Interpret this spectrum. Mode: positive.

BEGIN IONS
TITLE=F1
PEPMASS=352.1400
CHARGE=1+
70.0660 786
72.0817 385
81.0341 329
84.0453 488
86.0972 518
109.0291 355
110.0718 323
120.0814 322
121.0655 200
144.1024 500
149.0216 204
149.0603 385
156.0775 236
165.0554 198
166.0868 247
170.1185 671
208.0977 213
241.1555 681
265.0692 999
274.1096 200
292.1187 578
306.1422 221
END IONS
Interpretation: Fragments with one fitting formula: 170.1185 C9H16NO2+, 156.0775 C6H10N3O2+, 144.1024 C7H14NO2+, 121.0655 C8H9O+, 120.0814 C8H10N+, 110.0718 C5H8N3+, 109.0291 C6H5O2+, 86.0972 C5H12N+, 84.0453 C4H6NO+, 81.0341 C5H5O+, 70.0660 C4H8N+. Possible markers: 120.0814 (phenylalanine immonium), 110.0718 (histidine immonium), 86.0972 (leucine or isoleucine immonium). RT = 7.9 min

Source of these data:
Source given for the study: cereal vinegar sediment (food)
Mass spectrometer: Q Exactive HF-X
Study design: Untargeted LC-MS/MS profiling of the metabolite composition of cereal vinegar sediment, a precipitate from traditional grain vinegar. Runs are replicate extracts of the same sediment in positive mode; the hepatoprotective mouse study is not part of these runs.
Material: cereal vinegar sediment
Extract: 80% methanol
Method: positive mode, HSS T3, Q Exactive HF-X
Data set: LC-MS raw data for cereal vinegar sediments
